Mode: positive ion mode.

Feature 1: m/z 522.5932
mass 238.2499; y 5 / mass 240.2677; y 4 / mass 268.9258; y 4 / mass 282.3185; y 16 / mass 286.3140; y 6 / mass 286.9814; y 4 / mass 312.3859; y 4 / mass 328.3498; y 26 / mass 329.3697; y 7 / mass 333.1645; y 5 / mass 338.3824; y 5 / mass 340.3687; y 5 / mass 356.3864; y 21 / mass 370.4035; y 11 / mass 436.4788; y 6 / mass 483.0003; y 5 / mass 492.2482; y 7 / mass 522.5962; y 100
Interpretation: Tentative composition C36H76N+. A better scan would help confirm this. Retention 11.6 min.

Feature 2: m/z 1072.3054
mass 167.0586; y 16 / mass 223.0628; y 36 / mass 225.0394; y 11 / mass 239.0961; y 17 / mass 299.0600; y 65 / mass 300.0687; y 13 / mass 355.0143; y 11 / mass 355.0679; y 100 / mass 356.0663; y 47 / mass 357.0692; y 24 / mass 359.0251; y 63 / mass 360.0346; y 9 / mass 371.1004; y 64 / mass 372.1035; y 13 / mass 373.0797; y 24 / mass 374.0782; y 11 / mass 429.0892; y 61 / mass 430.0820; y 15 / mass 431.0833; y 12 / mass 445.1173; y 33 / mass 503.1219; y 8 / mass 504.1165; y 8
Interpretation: Likely siloxane background ion. Retention 11.1 min.

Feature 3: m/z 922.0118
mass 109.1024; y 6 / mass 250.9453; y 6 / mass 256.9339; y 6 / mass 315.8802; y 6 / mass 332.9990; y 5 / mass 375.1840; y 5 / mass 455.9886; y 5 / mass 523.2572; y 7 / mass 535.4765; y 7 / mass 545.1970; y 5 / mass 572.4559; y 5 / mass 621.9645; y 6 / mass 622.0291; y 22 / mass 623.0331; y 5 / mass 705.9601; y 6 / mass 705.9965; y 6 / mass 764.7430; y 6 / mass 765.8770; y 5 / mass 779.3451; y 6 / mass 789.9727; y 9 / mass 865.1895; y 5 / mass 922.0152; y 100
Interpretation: Precursor loses C5H8O4 to 789.9727. Low-mass fragments fit 109.1024 C8H13+. Retention 12.7 min.

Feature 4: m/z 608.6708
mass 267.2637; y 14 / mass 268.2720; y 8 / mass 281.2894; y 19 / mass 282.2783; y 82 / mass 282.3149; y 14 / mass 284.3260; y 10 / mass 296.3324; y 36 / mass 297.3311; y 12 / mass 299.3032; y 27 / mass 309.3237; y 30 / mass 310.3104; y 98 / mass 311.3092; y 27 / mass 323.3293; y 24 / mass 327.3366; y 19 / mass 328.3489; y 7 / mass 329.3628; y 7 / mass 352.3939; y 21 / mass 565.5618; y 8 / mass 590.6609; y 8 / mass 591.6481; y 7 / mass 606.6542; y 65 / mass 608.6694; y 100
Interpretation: Ion formula C41H86NO+; adduct and structure open. Retention 11.4 min.

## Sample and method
Mass spectrometer: impact
Run type: blank
Dataset: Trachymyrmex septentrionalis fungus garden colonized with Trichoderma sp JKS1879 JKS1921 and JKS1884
